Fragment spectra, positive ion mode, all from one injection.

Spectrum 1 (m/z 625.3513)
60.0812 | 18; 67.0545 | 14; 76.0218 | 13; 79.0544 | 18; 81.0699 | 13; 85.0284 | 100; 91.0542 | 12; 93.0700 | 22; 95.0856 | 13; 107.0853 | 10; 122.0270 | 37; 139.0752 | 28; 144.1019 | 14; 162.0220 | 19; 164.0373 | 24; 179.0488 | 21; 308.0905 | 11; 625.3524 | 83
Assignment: Ion formula probably C40H49O6+. This ion alone may not settle the call. Confidence 0.69. Elutes at 3.1 min.
Peak assignments: 625.3524 = precursor; 179.0488 = C13H7O+; 139.0752 = C8H11O2+; 107.0853 = C8H11+; 95.0856 = C7H11+; 93.0700 = C7H9+; 91.0542 = C7H7+; 85.0284 = C4H5O2+; 81.0699 = C6H9+; 79.0544 = C6H7+; 67.0545 = C5H7+

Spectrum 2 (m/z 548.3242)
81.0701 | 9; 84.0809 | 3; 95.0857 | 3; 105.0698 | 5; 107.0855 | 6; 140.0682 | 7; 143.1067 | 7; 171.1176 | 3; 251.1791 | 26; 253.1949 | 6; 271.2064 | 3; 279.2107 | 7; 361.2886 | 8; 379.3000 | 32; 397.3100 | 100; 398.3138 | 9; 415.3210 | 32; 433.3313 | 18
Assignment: Ion C27H50NO8S+, likely [M+NH4]+ of C27H46O8S; structure open. Elutes at 3.2 min.

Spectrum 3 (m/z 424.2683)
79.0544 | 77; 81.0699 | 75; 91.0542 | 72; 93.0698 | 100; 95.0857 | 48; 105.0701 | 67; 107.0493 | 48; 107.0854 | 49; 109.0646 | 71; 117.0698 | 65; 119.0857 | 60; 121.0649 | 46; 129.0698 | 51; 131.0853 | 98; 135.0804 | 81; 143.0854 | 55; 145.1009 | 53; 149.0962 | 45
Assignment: Ion C23H38NO6+, likely [M+NH4]+ of C23H34O6; structure open. Confidence 0.89. Elutes at 3.3 min.
Peak assignments: 149.0962 = C10H13O+; 145.1009 = C11H13+; 143.0854 = C11H11+; 135.0804 = C9H11O+; 131.0853 = C10H11+; 129.0698 = C10H9+; 121.0649 = C8H9O+; 119.0857 = C9H11+; 117.0698 = C9H9+; 109.0646 = C7H9O+; 107.0854 = C8H11+; 107.0493 = C7H7O+; 105.0701 = C8H9+; 95.0857 = C7H11+; 93.0698 = C7H9+; 91.0542 = C7H7+; 81.0699 = C6H9+; 79.0544 = C6H7+

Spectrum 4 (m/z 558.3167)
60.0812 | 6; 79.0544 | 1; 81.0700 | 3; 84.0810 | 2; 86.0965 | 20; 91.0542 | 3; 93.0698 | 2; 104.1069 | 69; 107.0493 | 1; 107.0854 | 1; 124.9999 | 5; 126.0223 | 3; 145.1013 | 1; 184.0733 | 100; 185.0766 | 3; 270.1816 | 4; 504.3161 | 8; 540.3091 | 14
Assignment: A weak lead: LPC 20:5;O, C28H48NO8P, [M+H]+. Confidence 0.66. Elutes at 3.3 min.
Peak assignments: 540.3091 = C28H47NO7P+ (loss of H2O); 184.0733 = C5H15NO4P+; 124.9999 = C2H6O4P+; 104.1069 = C5H14NO+; 86.0965 = C5H12N+; 60.0812 = C3H10N+

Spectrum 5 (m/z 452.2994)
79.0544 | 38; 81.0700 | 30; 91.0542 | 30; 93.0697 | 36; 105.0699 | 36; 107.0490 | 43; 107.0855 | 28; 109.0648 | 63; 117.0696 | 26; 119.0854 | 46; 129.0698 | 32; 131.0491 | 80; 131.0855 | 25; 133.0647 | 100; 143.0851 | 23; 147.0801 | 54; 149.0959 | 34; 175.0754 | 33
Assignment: Ion formula probably C25H42NO6+. Confidence 0.80. Elutes at 3.3 min.
Peak assignments: 175.0754 = C11H11O2+; 149.0959 = C10H13O+; 147.0801 = C10H11O+; 143.0851 = C11H11+; 133.0647 = C9H9O+; 131.0855 = C10H11+; 131.0491 = C9H7O+; 129.0698 = C10H9+; 119.0854 = C9H11+; 117.0696 = C9H9+; 109.0648 = C7H9O+; 107.0855 = C8H11+; 107.0490 = C7H7O+; 105.0699 = C8H9+; 93.0697 = C7H9+; 91.0542 = C7H7+; 81.0700 = C6H9+; 79.0544 = C6H7+

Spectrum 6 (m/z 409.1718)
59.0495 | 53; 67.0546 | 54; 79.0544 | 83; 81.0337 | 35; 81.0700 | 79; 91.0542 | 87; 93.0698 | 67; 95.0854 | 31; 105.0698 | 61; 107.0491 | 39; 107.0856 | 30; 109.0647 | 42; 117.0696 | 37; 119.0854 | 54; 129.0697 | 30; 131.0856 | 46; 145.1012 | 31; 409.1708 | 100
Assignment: Ranked ion formulas (unconfirmed): C18H25N4O7+ 0.11. By mass alone: 145.1012 C11H13+, 131.0856 C10H11+, 129.0697 C10H9+, 119.0854 C9H11+, 117.0696 C9H9+, 109.0647 C7H9O+, 107.0856 C8H11+, 107.0491 C7H7O+, 105.0698 C8H9+, 95.0854 C7H11+, 93.0698 C7H9+, 91.0542 C7H7+, 81.0700 C6H9+, 81.0337 C5H5O+, 79.0544 C6H7+, 67.0546 C5H7+, 59.0495 C3H7O+. Elutes at 3.3 min.

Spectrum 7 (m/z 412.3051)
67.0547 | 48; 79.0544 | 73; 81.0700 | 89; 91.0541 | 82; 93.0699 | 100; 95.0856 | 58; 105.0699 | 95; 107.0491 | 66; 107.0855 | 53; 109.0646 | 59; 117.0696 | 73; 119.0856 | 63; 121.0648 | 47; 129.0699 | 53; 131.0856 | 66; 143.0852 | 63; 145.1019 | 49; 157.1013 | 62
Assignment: Ion C23H42NO5+, likely [M+NH4]+ of C23H38O5; structure open. Confidence 0.87. Elutes at 3.3 min.
Peak assignments: 157.1013 = C12H13+; 145.1019 = C11H13+; 143.0852 = C11H11+; 131.0856 = C10H11+; 129.0699 = C10H9+; 121.0648 = C8H9O+; 119.0856 = C9H11+; 117.0696 = C9H9+; 109.0646 = C7H9O+; 107.0855 = C8H11+; 107.0491 = C7H7O+; 105.0699 = C8H9+; 95.0856 = C7H11+; 93.0699 = C7H9+; 91.0541 = C7H7+; 81.0700 = C6H9+; 79.0544 = C6H7+; 67.0547 = C5H7+

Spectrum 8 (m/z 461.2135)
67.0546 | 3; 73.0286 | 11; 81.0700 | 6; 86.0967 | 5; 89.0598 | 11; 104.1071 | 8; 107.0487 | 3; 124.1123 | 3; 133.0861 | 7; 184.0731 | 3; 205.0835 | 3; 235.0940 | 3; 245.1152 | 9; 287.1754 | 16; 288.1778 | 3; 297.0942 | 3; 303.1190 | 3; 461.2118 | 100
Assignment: By mass alone: 133.0861 C6H13O3+, 124.1123 C8H14N+, 104.1071 C5H14NO+, 89.0598 C4H9O2+, 86.0967 C5H12N+, 81.0700 C6H9+, 73.0286 C3H5O2+, 67.0546 C5H7+. Elutes at 3.4 min.

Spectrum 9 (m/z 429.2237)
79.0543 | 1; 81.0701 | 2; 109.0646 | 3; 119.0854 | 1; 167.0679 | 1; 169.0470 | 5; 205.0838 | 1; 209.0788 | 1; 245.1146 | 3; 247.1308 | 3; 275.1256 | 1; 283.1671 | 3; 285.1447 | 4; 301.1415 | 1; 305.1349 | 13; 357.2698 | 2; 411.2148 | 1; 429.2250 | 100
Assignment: A weak lead: LPG 12:0, C18H37O9P, [M+H]+. A better scan would help confirm this. Confidence 0.51. Elutes at 3.4 min.
Peak assignments: 429.2250 = precursor; 411.2148 = C18H36O8P+ (loss of H2O); 305.1349 = C10H26O8P+; 301.1415 = C11H26O7P+; 283.1671 = C12H28O5P+; 275.1256 = C9H24O7P+; 245.1146 = C8H22O6P+; 119.0854 = C9H11+; 109.0646 = C7H9O+; 81.0701 = C6H9+; 79.0543 = C6H7+

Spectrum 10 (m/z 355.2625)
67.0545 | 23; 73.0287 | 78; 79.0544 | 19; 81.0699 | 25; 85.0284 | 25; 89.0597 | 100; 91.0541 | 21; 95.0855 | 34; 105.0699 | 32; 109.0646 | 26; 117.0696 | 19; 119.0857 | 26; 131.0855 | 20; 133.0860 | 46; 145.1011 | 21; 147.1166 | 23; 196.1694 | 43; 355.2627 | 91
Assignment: Ion formula probably C24H35O2+. Confidence 0.84. Elutes at 3.5 min.
Peak assignments: 355.2627 = precursor; 147.1166 = C11H15+; 145.1011 = C11H13+; 131.0855 = C10H11+; 119.0857 = C9H11+; 117.0696 = C9H9+; 109.0646 = C7H9O+; 105.0699 = C8H9+; 95.0855 = C7H11+; 91.0541 = C7H7+; 85.0284 = C4H5O2+; 81.0699 = C6H9+; 79.0544 = C6H7+; 73.0287 = C3H5O2+; 67.0545 = C5H7+

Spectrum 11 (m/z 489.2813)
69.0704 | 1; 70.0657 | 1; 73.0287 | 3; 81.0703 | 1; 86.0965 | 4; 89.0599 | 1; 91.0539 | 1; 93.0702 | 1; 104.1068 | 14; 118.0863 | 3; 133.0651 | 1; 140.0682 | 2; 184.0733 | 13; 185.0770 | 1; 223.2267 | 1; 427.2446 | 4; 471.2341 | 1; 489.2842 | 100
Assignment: By mass alone: 118.0863 C5H12NO2+, 104.1068 C5H14NO+, 93.0702 C7H9+, 91.0539 C7H7+, 89.0599 C4H9O2+, 86.0965 C5H12N+, 81.0703 C6H9+, 73.0287 C3H5O2+, 70.0657 C4H8N+, 69.0704 C5H9+. Elutes at 3.5 min.

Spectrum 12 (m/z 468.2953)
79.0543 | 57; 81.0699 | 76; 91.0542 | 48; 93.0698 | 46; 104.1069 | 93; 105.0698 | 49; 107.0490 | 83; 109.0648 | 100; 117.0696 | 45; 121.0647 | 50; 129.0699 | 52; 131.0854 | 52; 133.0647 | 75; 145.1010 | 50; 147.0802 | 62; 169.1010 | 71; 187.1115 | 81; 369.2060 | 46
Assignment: Ion formula probably C25H42NO7+. Confidence 0.77. Elutes at 3.5 min.
Peak assignments: 369.2060 = C23H29O4+ (loss of C2H13NO3); 187.1115 = C13H15O+; 169.1010 = C13H13+; 147.0802 = C10H11O+; 145.1010 = C11H13+; 133.0647 = C9H9O+; 131.0854 = C10H11+; 129.0699 = C10H9+; 121.0647 = C8H9O+; 117.0696 = C9H9+; 109.0648 = C7H9O+; 107.0490 = C7H7O+; 105.0698 = C8H9+; 104.1069 = C5H14NO+; 93.0698 = C7H9+; 91.0542 = C7H7+; 81.0699 = C6H9+; 79.0543 = C6H7+

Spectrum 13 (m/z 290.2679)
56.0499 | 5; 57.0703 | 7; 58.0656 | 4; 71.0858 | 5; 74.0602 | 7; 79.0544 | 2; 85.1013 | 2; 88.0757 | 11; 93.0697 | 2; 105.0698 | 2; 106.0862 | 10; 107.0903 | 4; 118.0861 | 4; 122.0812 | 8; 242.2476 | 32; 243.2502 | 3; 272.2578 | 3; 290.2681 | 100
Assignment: Ion formula probably C16H36NO3+. Confidence 0.57. Elutes at 3.5 min.
Peak assignments: 290.2681 = precursor; 272.2578 = C16H34NO2+ (loss of H2O); 242.2476 = C15H32NO+ (loss of CH4O2); 122.0812 = C4H12NO3+; 118.0861 = C5H12NO2+; 106.0862 = C4H12NO2+; 105.0698 = C8H9+; 93.0697 = C7H9+; 88.0757 = C4H10NO+; 85.1013 = C6H13+; 79.0544 = C6H7+; 74.0602 = C3H8NO+; 71.0858 = C5H11+; 58.0656 = C3H8N+; 57.0703 = C4H9+; 56.0499 = C3H6N+

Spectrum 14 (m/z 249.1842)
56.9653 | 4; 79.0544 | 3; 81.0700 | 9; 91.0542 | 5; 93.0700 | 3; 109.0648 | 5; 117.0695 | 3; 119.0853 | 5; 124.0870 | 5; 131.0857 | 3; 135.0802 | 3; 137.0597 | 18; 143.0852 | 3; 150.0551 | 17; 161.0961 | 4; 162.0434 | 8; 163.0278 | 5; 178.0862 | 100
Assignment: Ion formula probably C16H25O2+. Some main peaks are unassigned, so the spectrum may be mixed. Elutes at 3.5 min.

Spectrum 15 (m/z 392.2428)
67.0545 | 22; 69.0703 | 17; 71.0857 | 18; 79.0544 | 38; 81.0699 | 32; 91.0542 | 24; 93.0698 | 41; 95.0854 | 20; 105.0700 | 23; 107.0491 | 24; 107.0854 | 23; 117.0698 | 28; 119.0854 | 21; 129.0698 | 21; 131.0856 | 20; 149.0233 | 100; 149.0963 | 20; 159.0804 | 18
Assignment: Ion formula probably C22H34NO5+. Confidence 0.80. Elutes at 3.5 min.
Peak assignments: 159.0804 = C11H11O+; 149.0963 = C10H13O+; 149.0233 = C8H5O3+; 131.0856 = C10H11+; 129.0698 = C10H9+; 119.0854 = C9H11+; 117.0698 = C9H9+; 107.0854 = C8H11+; 107.0491 = C7H7O+; 105.0700 = C8H9+; 95.0854 = C7H11+; 93.0698 = C7H9+; 91.0542 = C7H7+; 81.0699 = C6H9+; 79.0544 = C6H7+; 71.0857 = C5H11+; 69.0703 = C5H9+; 67.0545 = C5H7+

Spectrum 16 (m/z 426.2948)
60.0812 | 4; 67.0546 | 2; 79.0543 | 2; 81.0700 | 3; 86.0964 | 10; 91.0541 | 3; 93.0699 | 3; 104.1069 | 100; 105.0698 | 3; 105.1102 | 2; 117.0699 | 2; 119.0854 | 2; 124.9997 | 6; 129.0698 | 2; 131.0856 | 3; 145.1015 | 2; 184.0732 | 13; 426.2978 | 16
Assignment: A weak lead: LPC O-12:0, C20H44NO6P, [M+H]+. Confidence 0.61. Elutes at 3.6 min.
Peak assignments: 426.2978 = precursor; 184.0732 = C5H15NO4P+; 124.9997 = C2H6O4P+; 104.1069 = C5H14NO+; 86.0964 = C5H12N+; 60.0812 = C3H10N+

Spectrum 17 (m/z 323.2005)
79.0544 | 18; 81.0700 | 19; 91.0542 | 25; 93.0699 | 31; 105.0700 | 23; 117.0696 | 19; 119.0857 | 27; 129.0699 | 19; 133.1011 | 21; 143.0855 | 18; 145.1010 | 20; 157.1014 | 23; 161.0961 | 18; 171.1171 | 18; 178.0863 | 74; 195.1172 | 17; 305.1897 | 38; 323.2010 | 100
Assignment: Ion formula probably C22H27O2+. Confidence 0.69. Elutes at 3.6 min.
Peak assignments: 323.2010 = precursor; 305.1897 = C22H25O+ (loss of H2O); 195.1172 = C15H15+; 171.1171 = C13H15+; 161.0961 = C11H13O+; 157.1014 = C12H13+; 145.1010 = C11H13+; 143.0855 = C11H11+; 133.1011 = C10H13+; 129.0699 = C10H9+; 119.0857 = C9H11+; 117.0696 = C9H9+; 105.0700 = C8H9+; 93.0699 = C7H9+; 91.0542 = C7H7+; 81.0700 = C6H9+; 79.0544 = C6H7+

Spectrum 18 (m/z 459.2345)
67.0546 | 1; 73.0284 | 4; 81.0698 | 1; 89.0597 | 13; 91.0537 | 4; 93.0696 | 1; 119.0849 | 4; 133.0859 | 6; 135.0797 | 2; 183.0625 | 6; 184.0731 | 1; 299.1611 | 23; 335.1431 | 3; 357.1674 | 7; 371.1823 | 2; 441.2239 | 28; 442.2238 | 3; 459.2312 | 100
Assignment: Ranked ion formulas (unconfirmed): C24H36NaO7+ 0.70. Top candidate: [M+Na]+ of C24H36O7. If C24H36NaO7+: fragment formulas: 441.2239 C24H34NaO6+, 371.1823 C20H28NaO5+, 357.1674 C19H26NaO5+, 299.1611 C17H24NaO3+, 183.0625 C7H12NaO4+, 135.0797 C9H11O+, 119.0849 C9H11+, 93.0696 C7H9+, 91.0537 C7H7+, 81.0698 C6H9+, 73.0284 C3H5O2+, 67.0546 C5H7+. Mass differences fit H2O to 441.2239. Elutes at 3.6 min.

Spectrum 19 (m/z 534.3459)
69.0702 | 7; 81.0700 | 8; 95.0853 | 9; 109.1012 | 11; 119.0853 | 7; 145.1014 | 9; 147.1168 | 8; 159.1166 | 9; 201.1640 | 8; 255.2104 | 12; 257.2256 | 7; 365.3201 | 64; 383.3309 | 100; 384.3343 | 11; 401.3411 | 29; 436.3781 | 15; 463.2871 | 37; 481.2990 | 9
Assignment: Ion formula probably C27H52NO7S+. A better scan would help confirm this. Elutes at 3.6 min.

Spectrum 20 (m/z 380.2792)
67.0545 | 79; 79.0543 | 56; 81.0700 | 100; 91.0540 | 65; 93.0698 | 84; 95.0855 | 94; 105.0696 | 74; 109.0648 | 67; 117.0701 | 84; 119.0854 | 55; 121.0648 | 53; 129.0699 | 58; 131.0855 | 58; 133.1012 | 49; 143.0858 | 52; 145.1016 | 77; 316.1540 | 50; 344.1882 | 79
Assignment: Ion C22H38NO4+, likely [M+NH4]+ of C22H34O4; structure open. Confidence 0.86. Elutes at 3.7 min.
Peak assignments: 145.1016 = C11H13+; 143.0858 = C11H11+; 133.1012 = C10H13+; 131.0855 = C10H11+; 129.0699 = C10H9+; 121.0648 = C8H9O+; 119.0854 = C9H11+; 117.0701 = C9H9+; 109.0648 = C7H9O+; 105.0696 = C8H9+; 95.0855 = C7H11+; 93.0698 = C7H9+; 91.0540 = C7H7+; 81.0700 = C6H9+; 79.0543 = C6H7+; 67.0545 = C5H7+

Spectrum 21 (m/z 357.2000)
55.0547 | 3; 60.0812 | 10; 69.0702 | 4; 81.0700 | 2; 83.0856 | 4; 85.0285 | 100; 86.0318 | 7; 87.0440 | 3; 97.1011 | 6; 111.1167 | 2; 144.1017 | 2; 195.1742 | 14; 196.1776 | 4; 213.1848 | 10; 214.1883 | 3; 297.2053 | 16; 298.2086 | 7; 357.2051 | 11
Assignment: By mass alone: 97.1011 C7H13+, 85.0285 C4H5O2+, 60.0812 C3H10N+. Elutes at 3.7 min.

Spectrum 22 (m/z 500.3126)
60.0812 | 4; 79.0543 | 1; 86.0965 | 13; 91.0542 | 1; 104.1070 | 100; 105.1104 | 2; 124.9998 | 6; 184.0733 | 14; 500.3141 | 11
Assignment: Composition C26H47NO6P+; not identified further. Class: Glycerophospholipids. Confidence 0.97. Elutes at 3.7 min.
Peak assignments: 500.3141 = precursor; 184.0733 = C5H15NO4P+; 124.9998 = C2H6O4P+; 104.1070 = C5H14NO+; 86.0965 = C5H12N+

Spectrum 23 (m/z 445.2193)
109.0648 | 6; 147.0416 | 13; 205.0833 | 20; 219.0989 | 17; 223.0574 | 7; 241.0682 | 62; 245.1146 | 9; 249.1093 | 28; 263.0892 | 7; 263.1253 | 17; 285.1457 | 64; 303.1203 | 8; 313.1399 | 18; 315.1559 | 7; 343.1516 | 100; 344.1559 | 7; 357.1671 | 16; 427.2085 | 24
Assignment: Ion formula probably C23H34NaO7+. Confidence 0.55. Elutes at 3.8 min.
Peak assignments: 427.2085 = C23H32NaO6+ (loss of H2O); 357.1671 = C19H26NaO5+ (loss of C4H8O2); 343.1516 = C18H24NaO5+; 315.1559 = C17H24NaO4+; 313.1399 = C17H22NaO4+; 303.1203 = C15H20NaO5+; 285.1457 = C16H22NaO3+; 263.1253 = C13H20NaO4+; 263.0892 = C12H16NaO5+; 249.1093 = C12H18NaO4+; 245.1146 = C13H18NaO3+; 241.0682 = C9H14NaO6+; 223.0574 = C9H12NaO5+; 219.0989 = C11H16NaO3+; 205.0833 = C10H14NaO3+; 147.0416 = C7H8NaO2+; 109.0648 = C7H9O+

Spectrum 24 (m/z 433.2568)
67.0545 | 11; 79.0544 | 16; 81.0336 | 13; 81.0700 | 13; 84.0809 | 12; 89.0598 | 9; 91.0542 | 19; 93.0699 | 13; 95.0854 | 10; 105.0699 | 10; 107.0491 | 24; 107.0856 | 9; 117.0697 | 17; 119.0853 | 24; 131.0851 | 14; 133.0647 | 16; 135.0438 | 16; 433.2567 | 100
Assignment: By mass alone: 131.0851 C10H11+, 119.0853 C9H11+, 117.0697 C9H9+, 107.0856 C8H11+, 107.0491 C7H7O+, 105.0699 C8H9+, 95.0854 C7H11+, 93.0699 C7H9+, 91.0542 C7H7+, 89.0598 C4H9O2+, 84.0809 C5H10N+, 81.0700 C6H9+, 81.0336 C5H5O+, 79.0544 C6H7+, 67.0545 C5H7+. Elutes at 3.8 min.

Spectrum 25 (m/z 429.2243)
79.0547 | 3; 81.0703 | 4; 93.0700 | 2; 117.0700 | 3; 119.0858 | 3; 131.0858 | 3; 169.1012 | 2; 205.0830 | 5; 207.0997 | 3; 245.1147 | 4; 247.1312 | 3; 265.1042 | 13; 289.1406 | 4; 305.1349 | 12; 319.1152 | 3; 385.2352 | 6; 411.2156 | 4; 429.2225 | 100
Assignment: Ion formula probably C23H34NaO6+. Confidence 0.79. Elutes at 3.8 min.
Peak assignments: 429.2225 = precursor; 411.2156 = C23H32NaO5+ (loss of H2O); 385.2352 = C22H34NaO4+ (loss of CO2); 319.1152 = C15H20NaO6+; 305.1349 = C15H22NaO5+; 289.1406 = C15H22NaO4+; 265.1042 = C12H18NaO5+; 247.1312 = C13H20NaO3+; 245.1147 = C13H18NaO3+; 207.0997 = C10H16NaO3+; 205.0830 = C10H14NaO3+; 169.1012 = C13H13+; 131.0858 = C10H11+; 119.0858 = C9H11+; 117.0700 = C9H9+; 93.0700 = C7H9+; 81.0703 = C6H9+; 79.0547 = C6H7+

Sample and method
Source given for the study: environmental samples
Instrument: Q Exactive
Study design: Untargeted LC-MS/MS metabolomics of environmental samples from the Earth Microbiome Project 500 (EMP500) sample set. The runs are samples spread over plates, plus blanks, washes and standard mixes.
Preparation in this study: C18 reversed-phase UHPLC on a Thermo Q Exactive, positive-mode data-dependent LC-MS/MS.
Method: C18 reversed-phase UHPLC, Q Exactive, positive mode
Dataset: EMP 500 Metabolomics
Keywords: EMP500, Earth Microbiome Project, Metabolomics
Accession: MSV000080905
